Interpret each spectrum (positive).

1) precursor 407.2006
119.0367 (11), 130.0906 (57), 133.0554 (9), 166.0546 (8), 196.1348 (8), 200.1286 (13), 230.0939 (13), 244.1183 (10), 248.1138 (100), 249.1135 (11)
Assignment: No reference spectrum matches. Formula: undetermined. It comes off at 2.3 min.

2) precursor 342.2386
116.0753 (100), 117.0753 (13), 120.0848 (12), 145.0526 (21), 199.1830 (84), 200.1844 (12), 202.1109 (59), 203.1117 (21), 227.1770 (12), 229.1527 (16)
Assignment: Tentative composition C17H32N3O4+. Some main peaks are unassigned, so the spectrum may be mixed. It comes off at 2.8 min.

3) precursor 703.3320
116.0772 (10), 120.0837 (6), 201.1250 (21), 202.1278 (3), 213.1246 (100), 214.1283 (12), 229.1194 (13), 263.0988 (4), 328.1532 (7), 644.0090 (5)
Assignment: Ion C33H47N6O11+, likely [M+H]+ of C33H46N6O11; structure open. It comes off at 3.4 min.
Peaks: 201.1250 C9H17N2O3+ | 213.1246 C10H17N2O3+ | 328.1532 C14H22N3O6+

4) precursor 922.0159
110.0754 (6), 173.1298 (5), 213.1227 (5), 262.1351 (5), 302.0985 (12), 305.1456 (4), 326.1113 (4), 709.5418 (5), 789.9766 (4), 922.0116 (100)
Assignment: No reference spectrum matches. Formula: undetermined. Losses from the precursor: C5H8O4 to 789.9766. It comes off at 3.5 min.

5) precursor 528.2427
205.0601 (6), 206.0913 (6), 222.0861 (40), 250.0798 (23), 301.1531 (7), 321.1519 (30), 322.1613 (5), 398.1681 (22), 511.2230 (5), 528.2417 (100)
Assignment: Ion C24H35N5NaO7+, likely [M+Na]+ of C24H35N5O7; structure open. Class: Carboxylic acids and derivatives. It comes off at 3.7 min.
Peaks: 205.0601 C8H10N2NaO3+ | 206.0913 C8H13N3NaO2+ | 222.0861 C8H13N3NaO3+ | 528.2417 precursor

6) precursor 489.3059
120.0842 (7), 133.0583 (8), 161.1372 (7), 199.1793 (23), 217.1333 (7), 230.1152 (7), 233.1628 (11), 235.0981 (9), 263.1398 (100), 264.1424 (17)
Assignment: Tentative composition C26H41N4O5+. It comes off at 3.7 min.
Peaks: 217.1333 C13H17N2O+ | 230.1152 C9H16N3O4+ | 233.1628 C9H21N4O3+ | 263.1398 C14H19N2O3+

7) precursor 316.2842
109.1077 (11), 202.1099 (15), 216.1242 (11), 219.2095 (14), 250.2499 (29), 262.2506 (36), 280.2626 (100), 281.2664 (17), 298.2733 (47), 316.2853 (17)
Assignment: Tentative composition C18H38NO3+. A better scan would help confirm this. It comes off at 5.3 min.

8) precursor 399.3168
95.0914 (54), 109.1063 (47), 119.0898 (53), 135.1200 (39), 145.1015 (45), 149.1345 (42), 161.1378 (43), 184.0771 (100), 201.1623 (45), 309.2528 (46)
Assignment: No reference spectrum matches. Formula: undetermined. Fragments with one fitting formula: 145.1015 C11H13+. It comes off at 7.1 min.

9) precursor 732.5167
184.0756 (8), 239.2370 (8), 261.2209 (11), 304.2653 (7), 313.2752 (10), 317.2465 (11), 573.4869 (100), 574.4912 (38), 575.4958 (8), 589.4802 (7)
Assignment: Tentative composition C39H75NO9P+. It comes off at 8.2 min.
Peaks: 184.0756 C12H10NO+ | 239.2370 C16H31O+ | 261.2209 C18H29O+ | 304.2653 C20H34NO+ | 313.2752 C19H37O3+ | 573.4869 C37H65O4+ | 589.4802 C37H66O3P+

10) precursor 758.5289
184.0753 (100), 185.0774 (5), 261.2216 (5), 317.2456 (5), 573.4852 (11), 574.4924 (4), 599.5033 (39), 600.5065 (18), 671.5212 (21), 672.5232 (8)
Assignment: Tentative composition C41H77NO9P+. It comes off at 8.2 min.
Peaks: 184.0753 C5H15NO4P+ | 261.2216 C18H29O+ | 599.5033 C39H67O4+

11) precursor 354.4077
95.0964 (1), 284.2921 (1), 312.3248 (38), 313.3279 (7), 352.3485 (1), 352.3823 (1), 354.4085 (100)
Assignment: Tentative composition C24H52N+. A better scan would help confirm this. It comes off at 8.7 min.

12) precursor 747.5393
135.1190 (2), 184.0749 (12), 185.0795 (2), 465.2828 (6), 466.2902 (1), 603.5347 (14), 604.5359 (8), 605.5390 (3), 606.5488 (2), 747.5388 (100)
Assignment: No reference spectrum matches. Formula: undetermined. It comes off at 8.7 min.

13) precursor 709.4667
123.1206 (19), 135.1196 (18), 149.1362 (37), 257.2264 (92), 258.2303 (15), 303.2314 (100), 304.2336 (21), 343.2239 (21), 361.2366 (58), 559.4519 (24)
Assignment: Ion C43H65O8+, likely [M+H]+ of C43H64O8; structure open. Class: Prenol lipids. It comes off at 8.8 min.
Peaks: 257.2264 C19H29+ | 303.2314 C20H31O2+ | 559.4519 C39H59O2+
Possible structures for C43H64O8 [M+H]+ (probability): 0.12 CC12CCC3C(CCC4C(C)(C(=O)O)CCCC34C)(CC1OC(=O)CC(=O)OC1CC34CCC5C(C)(C(=O)O)CCCC5(C)C3CCC1(C)C4)C2 | 0.08 CC1CC23CCC4C(C)(C(=O)O)CCCC4(C)C2CCC1(OC(=O)CC(=O)OC12CCC4C(CCC5C(C)(C(=O)O)CCCC45C)(CC1C)C2)C3 | 0.80 none of these

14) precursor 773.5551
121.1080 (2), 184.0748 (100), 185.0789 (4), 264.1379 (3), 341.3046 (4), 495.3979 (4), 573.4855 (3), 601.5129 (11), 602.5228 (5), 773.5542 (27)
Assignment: Likely the lipid SM 40:8;O2 (C45H77N2O6P, [M+H]+). It comes off at 8.8 min.
Peaks: 184.0748 C5H15NO4P+ | 773.5542 precursor

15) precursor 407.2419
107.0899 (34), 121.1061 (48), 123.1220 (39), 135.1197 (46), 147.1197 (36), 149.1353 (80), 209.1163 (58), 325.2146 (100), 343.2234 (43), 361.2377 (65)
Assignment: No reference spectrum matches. Formula: undetermined. Losses from the precursor: CH2O2 to 361.2377. It comes off at 9.1 min.

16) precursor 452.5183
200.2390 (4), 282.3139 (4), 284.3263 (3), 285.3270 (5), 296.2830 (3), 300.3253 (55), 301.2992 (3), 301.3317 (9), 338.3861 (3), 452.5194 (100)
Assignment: Tentative composition C31H66N+. It comes off at 9.7 min.

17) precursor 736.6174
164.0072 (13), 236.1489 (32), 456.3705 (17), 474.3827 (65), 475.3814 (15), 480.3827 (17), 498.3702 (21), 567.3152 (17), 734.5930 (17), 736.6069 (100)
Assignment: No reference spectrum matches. Formula: undetermined. It comes off at 9.8 min.

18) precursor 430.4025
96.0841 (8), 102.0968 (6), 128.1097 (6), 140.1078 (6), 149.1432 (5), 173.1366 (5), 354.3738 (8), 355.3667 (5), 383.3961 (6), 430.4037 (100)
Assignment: Tentative composition C29H52NO+. A better scan would help confirm this. It comes off at 10.0 min.

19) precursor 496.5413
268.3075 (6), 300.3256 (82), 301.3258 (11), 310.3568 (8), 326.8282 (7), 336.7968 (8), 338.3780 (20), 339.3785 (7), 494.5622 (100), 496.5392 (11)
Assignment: The ion is C33H70NO+. A better scan would help confirm this. It comes off at 12.1 min.

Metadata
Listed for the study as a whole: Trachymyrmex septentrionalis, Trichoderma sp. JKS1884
Acquired on: maXis
Extract: dichloromethane:methanol 2:1
Treatment: Trichoderma sp. JKS1884
Material: fungus garden
Time: day 4
Project: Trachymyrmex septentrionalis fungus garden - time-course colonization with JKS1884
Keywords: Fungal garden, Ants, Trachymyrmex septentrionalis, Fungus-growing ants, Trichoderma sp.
